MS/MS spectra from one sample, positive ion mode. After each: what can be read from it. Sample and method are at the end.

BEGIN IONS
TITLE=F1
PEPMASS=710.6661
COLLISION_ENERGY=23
102.1279 100 C6H16N+
410.1432 28
274.0429 26
633.5786 24
END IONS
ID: Tentative composition C44H88NO5+. Observed at 528 s.

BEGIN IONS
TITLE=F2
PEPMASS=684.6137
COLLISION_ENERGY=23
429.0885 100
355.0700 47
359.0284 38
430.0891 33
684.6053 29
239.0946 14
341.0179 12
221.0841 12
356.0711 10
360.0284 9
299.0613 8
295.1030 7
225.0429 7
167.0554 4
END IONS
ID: Reads as siloxane background ion. The spectrum may be mixed. Observed at 534 s.

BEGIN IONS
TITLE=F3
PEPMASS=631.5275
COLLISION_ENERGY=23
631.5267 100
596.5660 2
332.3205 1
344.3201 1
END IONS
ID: The ion is C38H72NaO5+. This ion alone may not settle the call. The spectrum may be mixed. Observed at 528 s.

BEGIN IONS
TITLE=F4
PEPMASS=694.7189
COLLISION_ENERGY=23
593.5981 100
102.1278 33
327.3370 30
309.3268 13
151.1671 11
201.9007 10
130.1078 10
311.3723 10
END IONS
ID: Formula candidates: C44H92N3O2+, score 0.24. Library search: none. Observed at 525 s.

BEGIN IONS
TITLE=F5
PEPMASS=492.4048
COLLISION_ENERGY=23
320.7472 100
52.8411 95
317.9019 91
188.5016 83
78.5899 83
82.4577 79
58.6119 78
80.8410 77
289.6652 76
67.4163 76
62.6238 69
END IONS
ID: Tentative composition C30H54NO4+. This scan alone may not settle the call. Some main peaks are unassigned, so the spectrum may be mixed. Observed at 533 s.

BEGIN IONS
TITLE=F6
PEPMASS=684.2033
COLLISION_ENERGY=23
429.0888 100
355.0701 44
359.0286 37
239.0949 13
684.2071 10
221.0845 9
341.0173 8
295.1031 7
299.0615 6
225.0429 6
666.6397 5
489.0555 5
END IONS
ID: Reads as siloxane background ion. Observed at 530 s.

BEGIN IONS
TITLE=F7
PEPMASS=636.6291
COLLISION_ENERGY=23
618.6179 100 C41H80NO2+ (H2O lost)
636.6285 15 C41H82NO3+ (precursor)
284.2944 11 C18H38NO+
302.3056 6 C18H40NO2+
END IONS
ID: A weak lead: Cer 41:1;O2, C41H81NO3, [M+H]+. Observed at 531 s.

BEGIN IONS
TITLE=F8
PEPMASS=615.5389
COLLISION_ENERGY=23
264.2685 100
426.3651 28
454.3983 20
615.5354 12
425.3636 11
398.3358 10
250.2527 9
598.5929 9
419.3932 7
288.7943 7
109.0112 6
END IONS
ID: The ion is C36H72NO6+. The selected precursor is its M+1 isotope peak. Observed at 523 s.

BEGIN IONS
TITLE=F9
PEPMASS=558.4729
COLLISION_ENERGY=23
397.3312 100 C24H45O4+
369.3005 67 C22H41O4+
433.4785 19
64.9170 18
403.4308 17 C29H55+
89.0597 17
110.0343 16
430.2047 16
352.0114 16
59.0461 15
273.2138 15
END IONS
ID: Tentative composition C32H64NO6+. Observed at 522 s.

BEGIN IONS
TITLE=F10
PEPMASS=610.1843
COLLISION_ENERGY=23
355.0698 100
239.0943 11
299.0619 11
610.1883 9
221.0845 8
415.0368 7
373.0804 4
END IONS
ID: Reads as siloxane background ion. Observed at 524 s.

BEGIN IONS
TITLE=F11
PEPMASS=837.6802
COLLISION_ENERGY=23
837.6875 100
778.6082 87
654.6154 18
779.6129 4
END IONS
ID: Mass differences fit C3H9N to 778.6082. No confident formula. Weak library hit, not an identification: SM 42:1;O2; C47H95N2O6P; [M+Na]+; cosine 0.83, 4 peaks. Observed at 529 s.

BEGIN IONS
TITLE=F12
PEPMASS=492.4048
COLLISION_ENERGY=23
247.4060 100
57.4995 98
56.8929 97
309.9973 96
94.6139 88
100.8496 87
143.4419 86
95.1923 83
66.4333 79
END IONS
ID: Tentative composition C30H54NO4+. This scan alone may not settle the call. Some main peaks are unassigned, so the spectrum may be mixed. Observed at 523 s.

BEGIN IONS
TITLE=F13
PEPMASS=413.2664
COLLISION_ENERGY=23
413.2662 100 C24H38NaO4+ (precursor)
301.1413 9 C16H22NaO4+
111.9334 1
189.0151 1 C8H6NaO4+
141.9310 1
325.7838 1
252.7576 1
END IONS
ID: Tentatively Dioctyl Phthalate, CCCCCCCCOC(=O)c1ccccc1C(=O)OCCCCCCCC or a related isomer (C24H38O4, [M+Na]+). Class: Benzene and substituted derivatives. Observed at 522 s.
Structure candidates for C24H38O4 [M+Na]+, most likely first: 59% Dioctyl Phthalate, CCCCCCCCOC(=O)c1ccccc1C(=O)OCCCCCCCC; 16% Diisooctyl phthalate, CC(C)CCCCCOC(=O)c1ccccc1C(=O)OCCCCCC(C)C; 25% something else

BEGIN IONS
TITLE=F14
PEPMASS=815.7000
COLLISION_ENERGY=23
184.0732 100 C5H15NO4P+
END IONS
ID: C47H96N2O6P+; most likely C47H95N2O6P as [M+H]+. No structure assigned. Class: Sphingolipids. This scan alone may not settle the call. Observed at 532 s.

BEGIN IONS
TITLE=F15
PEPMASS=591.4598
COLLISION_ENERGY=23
591.4602 100 C34H64NaO6+ (precursor)
265.2528 5 C18H33O+
95.0854 5 C7H11+
109.1010 4 C8H13+
97.1012 4 C7H13+
253.2523 3 C17H33O+
83.0856 3 C6H11+
81.0699 3 C6H9+
85.1011 2 C6H13+
111.1169 2 C8H15+
69.0699 2 C5H9+
71.0855 2 C5H11+
123.1168 1 C9H15+
121.1013 1 C9H13+
67.0543 1 C5H7+
137.1325 1 C10H17+
135.1164 1 C10H15+
95.8562 1
END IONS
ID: Tentative composition C34H64NaO6+. The spectrum may be mixed. Observed at 529 s.

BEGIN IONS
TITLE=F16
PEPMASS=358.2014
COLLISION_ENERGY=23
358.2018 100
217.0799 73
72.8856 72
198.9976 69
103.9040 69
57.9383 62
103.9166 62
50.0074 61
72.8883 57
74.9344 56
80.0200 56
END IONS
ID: Tentative composition C21H28NO4+. This scan alone may not settle the call. Observed at 523 s.

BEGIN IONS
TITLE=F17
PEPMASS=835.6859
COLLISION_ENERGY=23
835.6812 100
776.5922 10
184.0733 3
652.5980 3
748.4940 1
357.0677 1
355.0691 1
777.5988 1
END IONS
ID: Tentative composition C48H93NNaO8+. The selected precursor is its M+1 isotope peak. Observed at 520 s.

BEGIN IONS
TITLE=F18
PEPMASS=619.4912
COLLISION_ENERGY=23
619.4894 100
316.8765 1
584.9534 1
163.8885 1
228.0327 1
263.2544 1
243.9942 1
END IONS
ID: The ion is C36H68NaO6+. This ion alone may not settle the call. Observed at 527 s.

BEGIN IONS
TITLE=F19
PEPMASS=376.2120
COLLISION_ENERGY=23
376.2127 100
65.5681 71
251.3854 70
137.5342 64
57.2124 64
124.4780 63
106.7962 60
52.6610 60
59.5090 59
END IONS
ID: Tentative composition C21H30NO5+. This ion alone may not settle the call. Some main peaks are unassigned, so the spectrum may be mixed. Observed at 521 s.

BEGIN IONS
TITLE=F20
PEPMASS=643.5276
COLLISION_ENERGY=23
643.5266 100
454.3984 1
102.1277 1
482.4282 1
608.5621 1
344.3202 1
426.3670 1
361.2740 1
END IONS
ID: The ion is C39H72NaO5+. This ion alone may not settle the call. The spectrum may be mixed. Observed at 520 s.

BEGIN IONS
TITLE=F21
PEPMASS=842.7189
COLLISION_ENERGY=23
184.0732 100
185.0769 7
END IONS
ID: Lipid SM 44:2;O2 (C49H97N2O6P, [M+H]+); chains and positions are not fixed. The selected precursor is its M+1 isotope peak. Observed at 528 s.

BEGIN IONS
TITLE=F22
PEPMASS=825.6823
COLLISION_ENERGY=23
766.6078 100 C43H86NNaO6P+ (C3H9N lost)
825.6832 91 C46H95N2NaO6P+ (precursor)
184.0732 25
642.6147 20 C41H81NNaO2+
767.6152 5
738.5093 4
END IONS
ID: Likely the lipid SM 41:0;O2 (C46H95N2O6P, [M+Na]+). Observed at 525 s.

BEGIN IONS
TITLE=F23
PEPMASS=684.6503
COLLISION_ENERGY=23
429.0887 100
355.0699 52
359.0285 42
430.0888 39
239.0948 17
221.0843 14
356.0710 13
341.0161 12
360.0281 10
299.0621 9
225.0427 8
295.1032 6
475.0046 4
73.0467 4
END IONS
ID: Tentative composition C42H86NO5+. The call may need more than this one scan. Some main peaks are unassigned, so the spectrum may be mixed. The spectrum may be mixed. Observed at 522 s.

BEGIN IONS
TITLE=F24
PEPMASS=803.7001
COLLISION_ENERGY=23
184.0733 100 C5H15NO4P+
END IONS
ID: C46H96N2O6P+; most likely C46H95N2O6P as [M+H]+. No structure assigned. Class: Sphingolipids. Observed at 521 s.

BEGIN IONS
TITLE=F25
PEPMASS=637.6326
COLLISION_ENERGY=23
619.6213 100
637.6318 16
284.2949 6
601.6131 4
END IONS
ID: The ion is C41H82NO3+. The selected precursor is its M+1 isotope peak. Observed at 531 s.

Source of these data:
Sample origin: Homo sapiens
MS platform: Thermo Orbitrap Exploris 240
Run details: strain: HFF-hTERT fibroblasts; treatment: mock infection; material: cultured fibroblast cells; time: 72 hours post infection; sample source: Primary human fibroblast cells (HFF)
Study: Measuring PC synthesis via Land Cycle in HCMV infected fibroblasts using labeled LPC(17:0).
